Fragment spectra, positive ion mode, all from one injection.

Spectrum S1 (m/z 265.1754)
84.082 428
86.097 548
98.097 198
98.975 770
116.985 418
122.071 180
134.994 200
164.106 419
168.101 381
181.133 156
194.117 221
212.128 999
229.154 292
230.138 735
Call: Likely formula C11H24N2O5 ([M+H]+, ion C11H25N2O5+). (p = 0.84). Observed at 0.2 min.
Peaks: 86.097: C5H12N+ loss of C6H13NO5; 98.097: C6H12N+ loss of C5H13NO5; 164.106: C10H14NO+ loss of CH11NO4; 168.101: C9H14NO2+ loss of C2H11NO3; 181.133: C10H17N2O+ loss of CH8O4; 194.117: C11H16NO2+ loss of H9NO3; 212.128: C11H18NO3+ loss of 2 H2O + NH3; 229.154: C11H21N2O3+ loss of 2 H2O; 230.138: C11H20NO4+ loss of H2O + NH3
Chance of each structure for C11H24N2O5 [M+H]+: NCCCCCNC(C=O)C(O)C(O)C(O)CO (in silico) (0.05); NCCCCCNCC(=O)C(O)C(O)C(O)CO (in silico) (0.04); NCCCCCNC1C(O)OC(CO)C(O)C1O (in silico) (0.03); not listed (0.88)

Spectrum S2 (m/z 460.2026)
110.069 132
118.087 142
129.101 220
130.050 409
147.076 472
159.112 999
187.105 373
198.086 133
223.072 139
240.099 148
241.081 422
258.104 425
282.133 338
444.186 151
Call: Fragments with one fitting formula: 130.050 C5H8NO3+, 118.087 C5H12NO2+. Observed at 0.3 min.

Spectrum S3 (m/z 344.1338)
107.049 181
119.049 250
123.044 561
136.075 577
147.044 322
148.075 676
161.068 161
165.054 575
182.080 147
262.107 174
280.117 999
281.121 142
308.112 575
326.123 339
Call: [M+H]+ of C15H21NO8; probably N-Fructosyl tyrosine, O=C(O)C(Cc1ccc(O)cc1)NCC1(O)OC(CO)C(O)C1O or a near isomer. (p = 0.81). Observed at 0.3 min.
Peaks: 107.049: C7H7O+; 119.049: C8H7O+; 123.044: C7H7O2+; 136.075: C8H10NO+; 147.044: C9H7O2+ loss of C6H15NO6; 148.075: C9H10NO+ loss of C6H12O7; 165.054: C9H9O3+ loss of C6H13NO5; 182.080: C9H12NO3+ loss of C6H10O5; 262.107: C14H16NO4+ loss of CH6O4; 280.117: C14H18NO5+ loss of CH2O2 + H2O; 308.112: C15H18NO6+ loss of 2 H2O; 326.123: C15H20NO7+ loss of H2O
Chance of each structure for C15H21NO8 [M+H]+: N-(1-deoxy-fructopyranos-1-yl)-tyrosine betaine, O=C(O)C(Cc1ccc(O)cc1)NCC1(O)OCC(O)C(O)C1O (0.16); N-Fructosyl tyrosine, O=C(O)C(Cc1ccc(O)cc1)NCC1(O)OC(CO)C(O)C1O (0.16); O=C(O)C(Cc1ccc(O)cc1)NCC(=O)C(O)C(O)C(O)CO (0.04); not listed (0.64)

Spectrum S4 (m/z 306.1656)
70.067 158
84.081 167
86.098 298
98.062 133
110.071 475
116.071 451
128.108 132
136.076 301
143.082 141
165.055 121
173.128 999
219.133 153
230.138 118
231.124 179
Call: Tentatively Ser-Thr-Val, CC(C)C(NC(=O)C(NC(=O)C(N)CO)C(C)O)C(=O)O or a related isomer (C12H23N3O6, [M+H]+). (p = 0.50). Observed at 0.4 min.
Peaks: 84.081: C5H10N+; 110.071: C5H8N3+ loss of C7H16O6; 116.071: C5H10NO2+ loss of C7H14N2O4; 136.076: C8H10NO+ loss of C4H14N2O5; 143.082: C6H11N2O2+ loss of C6H13NO4; 165.055: C9H9O3+ loss of C3H15N3O3; 173.128: C8H17N2O2+ loss of C4H7NO4; 219.133: C9H19N2O4+ loss of C3H5NO2; 230.138: C11H20NO4+ loss of CH4N2O2
Chance of each structure for C12H23N3O6 [M+H]+: Ser-Thr-Val, CC(C)C(NC(=O)C(NC(=O)C(N)CO)C(C)O)C(=O)O (0.41); not listed (0.59)

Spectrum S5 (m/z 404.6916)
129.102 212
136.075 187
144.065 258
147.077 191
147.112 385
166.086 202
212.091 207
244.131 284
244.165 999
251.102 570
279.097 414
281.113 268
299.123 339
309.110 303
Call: Not annotated. Observed at 0.5 min.

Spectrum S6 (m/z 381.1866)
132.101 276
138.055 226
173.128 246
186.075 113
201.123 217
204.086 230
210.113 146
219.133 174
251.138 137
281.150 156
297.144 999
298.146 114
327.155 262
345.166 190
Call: Likely formula C15H28N2O9 ([M+H]+, ion C15H29N2O9+). Class: Carboxylic acids and derivatives. (p = 0.90). Observed at 0.6 min.
Peaks: 132.101: C6H14NO2+; 138.055: C7H8NO2+; 173.128: C8H17N2O2+; 186.075: C8H12NO4+ loss of C7H17NO5; 201.123: C9H17N2O3+ loss of C6H12O6; 204.086: C8H14NO5+ loss of C7H15NO4; 219.133: C9H19N2O4+ loss of C6H10O5; 251.138: C13H19N2O3+ loss of C2H10O6; 281.150: C14H21N2O4+ loss of CH8O5; 297.144: C14H21N2O5+ loss of CH8O4; 327.155: C15H23N2O6+ loss of 3 H2O; 345.166: C15H25N2O7+ loss of 2 H2O

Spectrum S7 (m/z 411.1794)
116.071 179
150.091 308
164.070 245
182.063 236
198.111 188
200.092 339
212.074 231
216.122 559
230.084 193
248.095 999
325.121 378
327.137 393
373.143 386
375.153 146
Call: Likely formula C16H30N2O8S ([M+H]+, ion C16H31N2O8S+). A better scan would help confirm this. (p = 0.74). Observed at 0.6 min.
Peaks: 116.071: C5H10NO2+; 150.091: C9H12NO+; 164.070: C9H10NO2+; 182.063: C9H12NOS+; 198.111: C10H16NO3+; 200.092: C9H14NO4+; 216.122: C10H18NO4+ loss of C6H13NO4S; 230.084: C10H16NO3S+ loss of C6H15NO5; 248.095: C10H18NO4S+ loss of C6H13NO4; 325.121: C15H21N2O4S+ loss of CH10O4; 327.137: C15H23N2O4S+ loss of CH8O4
Chance of each structure for C16H30N2O8S [M+H]+: CSCCC(NC(=O)C(NCC(=O)C(O)C(O)C(O)CO)C(C)C)C(=O)O (in silico) (0.07); CSCCC(NC(=O)C(NCC1(O)OCC(O)C(O)C1O)C(C)C)C(=O)O (in silico) (0.03); not listed (0.90)

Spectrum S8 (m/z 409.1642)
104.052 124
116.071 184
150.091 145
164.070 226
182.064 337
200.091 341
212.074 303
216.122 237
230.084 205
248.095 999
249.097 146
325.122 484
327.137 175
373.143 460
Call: Ion formula probably C16H29N2O8S+. (p = 0.69). Observed at 0.7 min.
Peaks: 104.052: C4H10NS+; 116.071: C5H10NO2+; 150.091: C9H12NO+; 164.070: C9H10NO2+; 200.091: C9H14NO4+; 216.122: C10H18NO4+ loss of C6H11NO4S; 230.084: C10H16NO3S+ loss of C6H13NO5; 248.095: C10H18NO4S+ loss of C6H11NO4; 325.122: C15H21N2O4S+ loss of CH8O4; 327.137: C15H23N2O4S+ loss of CH6O4; 373.143: C16H25N2O6S+ loss of 2 H2O
Chance of each structure for C16H28N2O8S [M+H]+: CSCCC(NCC(=O)C(O)C(O)C(O)CO)C(=O)N1CCCC1C(=O)O (in silico) (0.15); not listed (0.85)

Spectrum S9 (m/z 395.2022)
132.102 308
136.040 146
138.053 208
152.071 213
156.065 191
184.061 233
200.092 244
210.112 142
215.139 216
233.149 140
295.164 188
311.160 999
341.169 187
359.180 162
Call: Likely formula C16H30N2O9 ([M+H]+, ion C16H31N2O9+). Class: Carboxylic acids and derivatives. (p = 0.84). Observed at 0.8 min.
Peaks: 132.102: C6H14NO2+; 136.040: C7H6NO2+; 152.071: C8H10NO2+; 156.065: C7H10NO3+; 184.061: C8H10NO4+; 200.092: C9H14NO4+ loss of C7H17NO5; 210.112: C11H16NO3+ loss of C5H15NO6; 215.139: C10H19N2O3+ loss of C6H12O6; 233.149: C10H21N2O4+ loss of C6H10O5; 295.164: C15H23N2O4+ loss of CH8O5; 311.160: C15H23N2O5+ loss of CH8O4; 341.169: C16H25N2O6+ loss of 3 H2O; 359.180: C16H27N2O7+ loss of 2 H2O

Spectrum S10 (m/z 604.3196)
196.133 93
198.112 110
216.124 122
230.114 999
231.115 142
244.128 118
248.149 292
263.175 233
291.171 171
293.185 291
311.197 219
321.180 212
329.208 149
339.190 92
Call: Likely formula C26H45N5O11 ([M+H]+, ion C26H46N5O11+). (p = 0.79). Observed at 1.1 min.
Peaks: 196.133: C11H18NO2+; 198.112: C10H16NO3+; 216.124: C11H14N5+; 244.128: C10H18N3O4+; 263.175: C15H23N2O2+; 293.185: C16H25N2O3+; 321.180: C17H25N2O4+; 339.190: C17H27N2O5+

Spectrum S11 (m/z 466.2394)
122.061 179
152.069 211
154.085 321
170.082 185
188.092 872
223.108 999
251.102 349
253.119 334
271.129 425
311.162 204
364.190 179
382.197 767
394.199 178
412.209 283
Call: Losses from the precursor: 3 H2O to 412.209. Fragments with one fitting formula: 122.061 C7H8NO+. Observed at 1.1 min.

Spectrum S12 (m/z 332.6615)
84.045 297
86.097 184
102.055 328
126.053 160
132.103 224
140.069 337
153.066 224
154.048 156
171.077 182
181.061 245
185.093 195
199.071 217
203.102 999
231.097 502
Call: Fragments with one fitting formula: 102.055 C4H8NO2+, 86.097 C5H12N+, 84.045 C4H6NO+. Commonly read as 86.097 (leucine or isoleucine immonium), 84.045 (glutamate or glutamine fragment), though other structures fit. Observed at 1.2 min.

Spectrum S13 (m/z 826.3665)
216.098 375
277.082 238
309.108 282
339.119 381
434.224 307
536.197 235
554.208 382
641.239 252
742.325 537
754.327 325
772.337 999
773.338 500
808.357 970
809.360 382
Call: Losses from the precursor: H2O to 808.357, 3 H2O to 772.337. Observed at 1.3 min.

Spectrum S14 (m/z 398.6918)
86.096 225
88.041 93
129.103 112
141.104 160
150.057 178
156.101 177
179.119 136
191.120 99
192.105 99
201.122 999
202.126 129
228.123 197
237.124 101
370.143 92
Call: Fragments with one fitting formula: 129.103 C6H13N2O+, 86.096 C5H12N+. Commonly read as 86.096 (leucine or isoleucine immonium), though other structures fit. Observed at 1.4 min.

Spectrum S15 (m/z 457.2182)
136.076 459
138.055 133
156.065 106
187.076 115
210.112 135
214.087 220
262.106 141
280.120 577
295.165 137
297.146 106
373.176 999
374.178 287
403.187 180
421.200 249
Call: Losses from the precursor: 2 H2O to 421.200, 3 H2O to 403.187, C6H10O5 to 295.165. Fragments with one fitting formula: 136.076 C8H10NO+. Commonly read as 136.076 (tyrosine immonium), though other structures fit. Observed at 1.9 min.

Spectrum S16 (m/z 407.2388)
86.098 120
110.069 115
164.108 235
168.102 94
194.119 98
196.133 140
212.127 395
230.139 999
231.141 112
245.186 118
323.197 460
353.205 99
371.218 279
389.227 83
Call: Ion formula probably C18H35N2O8+. A better scan would help confirm this. (p = 0.70). Observed at 2.0 min.
Peaks: 164.108: C10H14NO+; 168.102: C9H14NO2+; 196.133: C11H18NO2+; 212.127: C11H18NO3+ loss of C7H17NO5; 230.139: C11H20NO4+ loss of C7H15NO4; 245.186: C12H25N2O3+ loss of C6H10O5; 323.197: C17H27N2O4+ loss of CH8O4; 353.205: C18H29N2O5+ loss of 3 H2O; 371.218: C18H31N2O6+ loss of 2 H2O; 389.227: C18H33N2O7+ loss of H2O

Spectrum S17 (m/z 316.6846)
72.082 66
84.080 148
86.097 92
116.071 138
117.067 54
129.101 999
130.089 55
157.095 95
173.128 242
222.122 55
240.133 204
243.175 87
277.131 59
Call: Fragments with one fitting formula: 116.071 C5H10NO2+, 86.097 C5H12N+, 84.080 C5H10N+, 72.082 C4H10N+. Observed at 2.0 min.

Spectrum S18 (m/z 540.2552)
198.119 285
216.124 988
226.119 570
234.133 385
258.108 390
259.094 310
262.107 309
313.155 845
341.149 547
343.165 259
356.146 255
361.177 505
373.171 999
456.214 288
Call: Likely formula C25H37N3O10 ([M+H]+, ion C25H38N3O10+). (p = 0.82). Observed at 2.2 min.
Peaks: 216.124: C10H18NO4+; 226.119: C10H16N3O3+; 234.133: C10H20NO5+; 258.108: C10H16N3O5+; 262.107: C14H16NO4+; 313.155: C18H21N2O3+; 343.165: C19H23N2O4+ loss of C6H15NO6; 356.146: C15H22N3O7+ loss of C10H16O3; 456.214: C24H30N3O6+ loss of CH8O4
Chance of each structure for C25H37N3O10 [M+H]+: CC(C)C(NCC(=O)C(O)C(O)C(O)CO)C(=O)NC(Cc1ccc(O)cc1)C(=O)N1CCCC1C(=O)O (in silico) (0.17); CC(C)C(NC(=O)C(Cc1ccc(O)cc1)NCC(=O)C(O)C(O)C(O)CO)C(=O)N1CCCC1C(=O)O (in silico) (0.04); not listed (0.79)

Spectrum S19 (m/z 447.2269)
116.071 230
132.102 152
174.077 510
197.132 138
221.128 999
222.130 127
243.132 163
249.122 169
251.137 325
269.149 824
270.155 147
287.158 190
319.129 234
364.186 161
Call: Fragments with one fitting formula: 116.071 C5H10NO2+. Observed at 2.3 min.

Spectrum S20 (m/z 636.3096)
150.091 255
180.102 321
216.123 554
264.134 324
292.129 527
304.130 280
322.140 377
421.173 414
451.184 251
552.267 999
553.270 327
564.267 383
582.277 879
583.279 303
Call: Losses from the precursor: 3 H2O to 582.277. Tentative formulas, best first: C31H46N3O11+ (score 0.16, explains 100%). Observed at 2.3 min.

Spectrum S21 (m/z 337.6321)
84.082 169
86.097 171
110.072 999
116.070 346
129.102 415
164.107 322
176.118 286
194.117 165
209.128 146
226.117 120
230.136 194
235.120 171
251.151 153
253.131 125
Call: Fragments with one fitting formula: 116.070 C5H10NO2+, 86.097 C5H12N+, 84.082 C5H10N+. Commonly read as 86.097 (leucine or isoleucine immonium), 84.082 (lysine or pipecolate immonium), though other structures fit. Observed at 2.4 min.

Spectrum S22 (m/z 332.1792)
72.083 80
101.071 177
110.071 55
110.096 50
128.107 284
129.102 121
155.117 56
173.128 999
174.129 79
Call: Likely formula C14H25N3O6 ([M+H]+, ion C14H26N3O6+). Class: Carboxylic acids and derivatives. (p = 0.73). Observed at 2.4 min.
Peaks: 101.071: C4H9N2O+; 110.071: C5H8N3+; 110.096: C7H12N+; 128.107: C7H14NO+; 129.102: C6H13N2O+; 155.117: C8H15N2O+ loss of C6H11NO5; 173.128: C8H17N2O2+ loss of C6H9NO4
Chance of each structure for C14H25N3O6 [M+H]+: CC(C)C(NC(=O)C(N)C(C)O)C(=O)N1CC(O)CC1C(=O)O (in silico) (0.15); not listed (0.85)

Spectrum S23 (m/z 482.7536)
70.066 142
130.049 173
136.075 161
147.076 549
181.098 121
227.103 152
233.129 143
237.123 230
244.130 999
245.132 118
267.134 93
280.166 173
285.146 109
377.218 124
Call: Fragments with one fitting formula: 130.049 C5H8NO3+, 70.066 C4H8N+. Observed at 2.5 min.

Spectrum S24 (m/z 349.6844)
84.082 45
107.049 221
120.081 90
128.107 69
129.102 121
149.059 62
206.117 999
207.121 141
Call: Fragments with one fitting formula: 128.107 C7H14NO+, 120.081 C8H10N+, 107.049 C7H7O+. Observed at 2.5 min.

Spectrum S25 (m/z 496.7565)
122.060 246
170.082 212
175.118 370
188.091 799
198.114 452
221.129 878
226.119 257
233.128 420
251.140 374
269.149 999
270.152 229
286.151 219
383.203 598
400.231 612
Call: Fragments with one fitting formula: 122.060 C7H8NO+. Observed at 2.5 min.

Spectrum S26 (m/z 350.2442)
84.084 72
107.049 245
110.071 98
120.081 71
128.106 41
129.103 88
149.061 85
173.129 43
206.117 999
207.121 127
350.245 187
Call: Likely formula C19H31N3O3 ([M+H]+, ion C19H32N3O3+). (p = 0.72). Observed at 2.5 min.
Peaks: 107.049: C7H7O+; 110.071: C5H8N3+; 120.081: C8H10N+; 128.106: C7H14NO+; 129.103: C6H13N2O+; 173.129: C8H17N2O2+ loss of C11H15NO; 206.117: C12H16NO2+ loss of C7H16N2O; 350.245: C19H32N3O3+ (precursor)
Chance of each structure for C19H31N3O3 [M+H]+: CCC(=O)NCCCCNCCCNC(=O)CCc1ccc(O)cc1 (in silico) (0.17); not listed (0.83)

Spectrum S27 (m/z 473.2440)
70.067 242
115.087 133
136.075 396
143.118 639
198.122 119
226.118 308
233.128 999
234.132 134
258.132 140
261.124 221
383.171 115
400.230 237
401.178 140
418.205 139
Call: Fragments with one fitting formula: 143.118 C7H15N2O+, 115.087 C5H11N2O+. Tentative formulas, best first: C26H37N2O4S+ (score 0.13, explains 91%). Observed at 2.5 min.

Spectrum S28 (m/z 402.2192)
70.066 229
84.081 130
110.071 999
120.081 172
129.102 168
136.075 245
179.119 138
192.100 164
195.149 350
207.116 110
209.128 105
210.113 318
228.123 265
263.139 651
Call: Fragments with one fitting formula: 120.081 C8H10N+, 84.081 C5H10N+, 70.066 C4H8N+. Commonly read as 120.081 (phenylalanine immonium), 70.066 (proline immonium), though other structures fit. Observed at 2.5 min.

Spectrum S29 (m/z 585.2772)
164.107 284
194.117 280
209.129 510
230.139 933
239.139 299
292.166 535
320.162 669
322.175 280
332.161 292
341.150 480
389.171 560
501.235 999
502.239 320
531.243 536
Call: Fragments with one fitting formula: 164.107 C10H14NO+. Observed at 2.6 min.

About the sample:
Source: Mus musculus
Instrument: impact
Preparation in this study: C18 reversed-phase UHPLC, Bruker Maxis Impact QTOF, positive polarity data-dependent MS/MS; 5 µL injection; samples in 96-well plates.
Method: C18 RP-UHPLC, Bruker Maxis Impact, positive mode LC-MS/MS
Keywords: GNPS, Metabolomics, mus musculus
Repository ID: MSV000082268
